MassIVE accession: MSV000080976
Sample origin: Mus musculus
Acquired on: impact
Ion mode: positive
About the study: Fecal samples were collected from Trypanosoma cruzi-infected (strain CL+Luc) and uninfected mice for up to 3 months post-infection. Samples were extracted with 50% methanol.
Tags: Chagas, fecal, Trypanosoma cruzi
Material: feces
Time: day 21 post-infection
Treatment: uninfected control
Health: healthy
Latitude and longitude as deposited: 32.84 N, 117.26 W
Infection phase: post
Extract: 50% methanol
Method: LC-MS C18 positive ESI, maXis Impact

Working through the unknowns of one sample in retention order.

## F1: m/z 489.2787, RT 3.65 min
HIGH, over 25%: 116.0750 / 120.0853 / 145.0652 [C10H9O+] / 199.1478 [C15H19+] / 227.1431. MID, 5 to 25%: 86.1019 / 98.1016 / 171.1539 / 200.1518 / 228.1441 / 263.1418 [C14H19N2O3+]. LOW, up to 5%: 88.0803 / 110.0746 / 121.0876 / 130.0536 / 130.0915 / 132.0841 / 136.0810 / 146.0662 / 147.1180 / 155.1216 / 159.0944 / 166.0902 / 172.1578 / 177.0603 / 183.1182 / 226.1197 / 229.1580 / 231.1381 / 233.1661 / 260.1993 / 264.1455 / 338.0800 / 345.1465 [C18H21N2O5+ (C7H16N2O lost)] / 374.2097 / 381.1012.
Best ion formula, uncertain: C25H37N4O6+.

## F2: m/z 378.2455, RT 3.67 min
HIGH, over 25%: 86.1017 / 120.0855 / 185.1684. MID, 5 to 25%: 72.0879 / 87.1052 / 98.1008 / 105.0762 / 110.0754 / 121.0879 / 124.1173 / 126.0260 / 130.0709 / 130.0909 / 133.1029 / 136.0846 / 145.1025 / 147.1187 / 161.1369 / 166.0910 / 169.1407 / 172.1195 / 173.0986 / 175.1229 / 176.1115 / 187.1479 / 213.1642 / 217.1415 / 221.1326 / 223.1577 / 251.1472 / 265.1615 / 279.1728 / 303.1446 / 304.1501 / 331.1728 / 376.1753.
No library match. No formula scored well. Low-mass fragments fit 147.1187 C11H15+, 145.1025 C11H13+, 133.1029 C10H13+.

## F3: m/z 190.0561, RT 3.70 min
HIGH, over 25%: 116.0540 [C5H10NS+ (C2H2O3 lost)] / 144.0487 [C6H10NOS+ (CH2O2 lost)] / 162.0591 [C6H12NO2S+ (CO lost)]. MID, 5 to 25%: 89.0441 / 145.0527. LOW, up to 5%: 117.0561 / 130.0709 / 163.0591 / 172.0435.
Ion C7H12NO3S+, likely [M+H]+ of C7H11NO3S; structure open. Likely class: Carboxylic acids and derivatives.

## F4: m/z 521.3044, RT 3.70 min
HIGH, over 25%: 116.0751 / 118.0907 / 120.0854 / 211.1475 [C16H19+] / 231.1738 / 259.1685 / 263.1421 [C14H19N2O3+]. MID, 5 to 25%: 86.1012 / 100.0808 / 119.0934 / 173.1319 [C13H17+] / 229.1572 [C11H21N2O3+] / 232.1775 / 233.1689 / 239.1419 [C12H19N2O3+] / 257.1540 [C17H21O2+] / 264.1461 / 406.2369 [C21H32N3O5+ (C5H9NO2 lost)]. LOW, up to 5%: 70.0724 / 98.0650 / 121.0884 / 128.0746 / 132.1060 / 136.0807 / 145.1018 [C11H13+] / 156.0802 / 159.0924 / 201.1268 / 212.1493 / 215.1439 / 240.1451 / 241.1592 / 260.1710 / 261.1647 / 407.2385 / 505.2940.
Ion C26H41N4O7+, likely [M+H]+ of C26H40N4O7; structure open. A better scan would help confirm this.

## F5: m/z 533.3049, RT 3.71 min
HIGH, over 25%: 116.0751 / 120.0853 / 132.0698 / 225.1631 / 245.1535 / 263.1424 / 273.1476. MID, 5 to 25%: 86.1016 / 112.0798 / 130.0908 / 157.1127 / 201.1276 [C14H17O+] / 226.1665 / 243.1734 [C12H23N2O3+] / 246.1560 / 253.1577 [C13H21N2O3+] / 264.1461 / 271.1703 [C18H23O2+] / 531.2465. LOW, up to 5%: 86.0651 / 110.0749 / 115.0912 / 117.0781 / 121.0883 / 159.0819 / 183.1165 / 227.1428 / 233.1654 / 244.1753 / 247.1159 / 254.1609 / 274.1510 / 357.1342 / 375.1454 / 400.2242 [C22H30N3O4+ (C5H11NO3 lost)] / 420.2172.
Ion C27H41N4O7+, likely [M+H]+ of C27H40N4O7; structure open.

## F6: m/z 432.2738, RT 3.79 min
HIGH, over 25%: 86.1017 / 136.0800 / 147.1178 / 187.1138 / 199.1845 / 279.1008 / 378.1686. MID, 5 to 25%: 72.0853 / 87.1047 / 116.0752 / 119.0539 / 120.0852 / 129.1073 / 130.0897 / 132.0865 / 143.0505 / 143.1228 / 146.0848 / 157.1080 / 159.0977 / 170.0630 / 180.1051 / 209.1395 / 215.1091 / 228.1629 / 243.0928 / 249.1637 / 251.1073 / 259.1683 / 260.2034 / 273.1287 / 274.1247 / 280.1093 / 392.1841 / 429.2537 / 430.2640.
Best ion formula, uncertain: C25H38NO5+. The call may need more than this one scan. Some main peaks are unassigned, so the spectrum may be mixed.

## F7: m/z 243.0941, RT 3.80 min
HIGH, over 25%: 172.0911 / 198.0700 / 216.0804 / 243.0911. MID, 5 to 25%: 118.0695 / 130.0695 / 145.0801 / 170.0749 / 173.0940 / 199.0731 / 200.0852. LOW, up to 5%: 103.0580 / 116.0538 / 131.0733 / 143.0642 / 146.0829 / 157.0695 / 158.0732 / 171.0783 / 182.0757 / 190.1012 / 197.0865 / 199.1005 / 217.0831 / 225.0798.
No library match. Ranked ion formulas (unconfirmed): C9H15N4O2S+, score 0.28.

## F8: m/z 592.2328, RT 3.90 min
HIGH, over 25%: 209.1366 [C13H21S+] / 333.2254 / 343.1681 / 351.2357 / 476.2486 / 477.2524. MID, 5 to 25%: 86.1012 / 116.0735 / 117.0590 / 120.0850 [C5H14NS+] / 126.0266 / 157.1077 / 166.0906 [C6H16NO2S+] / 180.1062 [C7H18NO2S+] / 187.1098 / 199.1514 [C12H23S+] / 208.0688 / 210.1387 / 213.1666 / 215.1452 [C15H19O+] / 227.1479 [C13H23OS+] / 229.1583 [C16H21O+] / 245.1589 [C13H25O2S+] / 263.1436 [C19H19O+] / 315.2137 / 334.2274 / 335.2401 / 344.1721 / 352.2386 / 353.2473 [C24H33O2+] / 458.2426 / 459.2451 / 460.2555 / 462.2716 [C22H40NO9+ (C4H2OS2 lost)] / 478.2628 / 496.2745 [C26H42NO6S+ (O4S lost)].
Best ion formula, uncertain: C26H42NO10S2+. A better scan would help confirm this.

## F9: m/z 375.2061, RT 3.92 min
HIGH, over 25%: 303.1807 [C16H23N4O2+ (C3H4O2 lost)] / 375.2012 [precursor]. MID, 5 to 25%: 304.1850. LOW, up to 5%: 86.1018 / 93.0747 / 107.0903 / 109.1076 / 110.0741 / 119.0897 / 121.1059 / 135.1198 / 144.0869 / 145.1046 / 147.1206 / 216.1193 / 245.1411 / 273.1624 / 305.1831 / 317.1990.
Best ion formula, uncertain: C19H27N4O4+. A better scan would help confirm this.
Chance of each structure for C19H26N4O4 [M+H]+: CCC(C)C(NC(=O)C(Cc1c[nH]c2ccccc12)NC(=O)CN)C(=O)O (9%) | CC(C)CC(NC(=O)C(Cc1c[nH]c2ccccc12)NC(=O)CN)C(=O)O (9%) | none of these (82%)

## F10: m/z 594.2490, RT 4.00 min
HIGH, over 25%: 335.2399 / 460.2539 / 478.2643 / 479.2674. MID, 5 to 25%: 126.0265 / 208.0670 [C7H14NO4S+] / 227.1464 / 229.1611 [C16H21O+] / 253.1620 / 317.2292 / 336.2431 / 337.2531 [C24H33O+] / 352.1606 / 353.2507 / 354.2549 / 378.1760 / 461.2567 / 462.2649 / 480.2677. LOW, up to 5%: 185.1350 / 199.1510 / 209.0702 / 209.1354 / 211.1512 / 225.1670 / 228.1494 / 235.1515 / 254.1650 / 283.2086 / 295.2090 / 318.2318 / 325.2537 / 408.2216 / 463.2671 / 496.2756 [C26H42NO6S+ (H2O4S lost)] / 514.2873.
Ion C26H44NO10S2+, likely [M+H]+ of C26H43NO10S2; structure open. Likely class: Steroids and steroid derivatives.

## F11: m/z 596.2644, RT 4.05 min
HIGH, over 25%: 337.2555 / 462.2694 / 463.2727. MID, 5 to 25%: 126.0261 / 199.1517 [C12H23S+] / 208.0674 / 209.1359 [C13H21S+] / 213.1673 [C13H25S+] / 227.1465 / 227.1827 / 319.2451 / 338.2589 / 464.2705 / 480.2800. LOW, up to 5%: 147.1212 / 159.1206 [C9H19S+] / 161.1366 / 185.1365 / 211.1515 / 225.1663 / 228.1496 / 229.1621 / 241.1622 / 241.1983 / 248.0982 / 295.2088 / 295.2455 / 309.2614 / 320.2488 / 335.2401 / 352.1608 / 354.1756 / 368.1910 / 460.2537 / 478.2636 / 481.2824.
[M+H]+ of C26H45NO10S2; a weak lead is 3-Sulfocholyltaurine, CC(CCC(=O)NCCS(=O)(=O)O)C1CCC2C3C(O)CC4CC(OS(=O)(=O)O)CCC4(C)C3CC(O)C12C or something close to it. Likely class: Steroids and steroid derivatives.
Chance of each structure for C26H45NO10S2 [M+H]+: 3-Sulfocholyltaurine, CC(CCC(=O)NCCS(=O)(=O)O)C1CCC2C3C(O)CC4CC(OS(=O)(=O)O)CCC4(C)C3CC(O)C12C (40%) | CC(CCC(=O)NCCS(=O)(=O)O)C1CCC2C3C(OS(=O)(=O)O)CC4CC(O)CCC4(C)C3CC(O)C12C (13%) | CC(CCC(=O)NCCS(=O)(=O)O)C1CCC2C3C(OS(=O)(=O)O)C(O)C4CC(O)CCC4(C)C3CCC12C (6%) | none of these (41%)

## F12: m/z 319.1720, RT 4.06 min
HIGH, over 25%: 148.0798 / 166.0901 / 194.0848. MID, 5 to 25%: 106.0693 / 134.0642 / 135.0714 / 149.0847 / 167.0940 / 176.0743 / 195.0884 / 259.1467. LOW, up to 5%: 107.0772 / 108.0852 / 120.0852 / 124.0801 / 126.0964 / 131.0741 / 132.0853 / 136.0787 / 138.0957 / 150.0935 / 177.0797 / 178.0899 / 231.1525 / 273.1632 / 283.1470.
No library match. Ranked ion formulas (unconfirmed): C14H27N2O4S+, score 0.27.

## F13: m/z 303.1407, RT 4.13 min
HIGH, over 25%: 229.1371 [C11H21N2OS+ (C2H2O3 lost)] / 257.1319 [C12H21N2O2S+ (CH2O2 lost)]. MID, 5 to 25%: 122.0635 [C4H12NOS+ (C9H11NO3 lost)] / 124.0799 / 138.0950 / 159.1201 [C9H19S+ (C4H4N2O4 lost)] / 180.1057 [C7H18NO2S+ (C6H5NO2 lost)] / 187.0902 [C8H15N2OS+ (C5H8O3 lost)] / 201.1382 [C13H17N2+ (H6O4S lost)] / 212.1102 [C11H18NOS+ (C2H5NO3 lost)] / 214.1226 / 215.1188 [C13H15N2O+ (H8O3S lost)] / 228.0915 / 229.1015 [C10H17N2O2S+ (C3H6O2 lost)] / 230.1384 / 242.1093 / 243.1151 / 258.1353 / 285.1246. LOW, up to 5%: 95.0895 / 119.0900 [C6H15S+ (C7H8N2O4 lost)] / 136.0813 / 145.1078 / 161.1011 / 171.1084 / 173.0755 [C7H13N2OS+ (C6H10O3 lost)] / 186.1245 / 189.1050 / 200.1081 / 213.1101 / 215.0879 [C9H15N2O2S+ (C4H8O2 lost)] / 227.1205 / 240.1054 [C12H18NO2S+ (CH5NO2 lost)] / 241.0944 / 259.1440 / 303.1379 [precursor].
Best ion formula, uncertain: C13H23N2O4S+. A better scan would help confirm this.

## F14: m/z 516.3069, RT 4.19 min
HIGH, over 25%: 126.0261 / 337.2549 / 462.2697 [C26H40NO4S+ (3 H2O lost)] / 480.2802 [C26H42NO5S+ (2 H2O lost)]. MID, 5 to 25%: 121.1050 / 133.1055 [C7H17S+] / 145.1046 [C8H17S+] / 147.1205 [C8H19S+] / 159.1212 [C9H19S+] / 161.1368 [C9H21S+] / 173.1363 [C10H21S+] / 175.1521 [C10H23S+] / 177.1311 [C9H21OS+] / 185.1367 [C11H21S+] / 189.1320 [C10H21OS+] / 199.1519 [C12H23S+] / 208.0674 / 209.1367 [C13H21S+] / 211.1520 [C13H23S+] / 213.1671 / 227.1472 [C13H23OS+] / 227.1822 / 241.1613 / 288.1270 [C13H22NO4S+] / 300.1270 [C14H22NO4S+] / 309.2599 [C23H33+] / 314.1462 [C15H24NO4S+] / 319.2449 / 320.2487 / 338.2576 / 355.2669 / 356.2672 [C20H38NO2S+ (C6H8O5 lost)] / 450.2653 / 463.2718 / 481.2831. LOW, up to 5%: 163.1157 [C8H19OS+].
Likely taurohyocholic acid, CC(CCC(=O)NCCS(=O)(=O)O)C1CCC2C3C(O)C(O)C4CC(O)CCC4(C)C3CCC12C (C26H45NO7S, [M+H]+). Likely class: Steroids and steroid derivatives.
Chance of each structure for C26H45NO7S [M+H]+: taurohyocholic acid, CC(CCC(=O)NCCS(=O)(=O)O)C1CCC2C3C(O)C(O)C4CC(O)CCC4(C)C3CCC12C (74%) | none of these (26%)

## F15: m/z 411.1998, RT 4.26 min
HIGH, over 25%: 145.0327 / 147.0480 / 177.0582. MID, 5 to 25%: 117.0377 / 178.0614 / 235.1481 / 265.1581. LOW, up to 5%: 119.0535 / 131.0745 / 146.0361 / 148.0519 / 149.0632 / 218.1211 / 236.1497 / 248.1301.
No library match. Ranked ion formulas (unconfirmed): C17H35N2O5S2+, score 0.15.
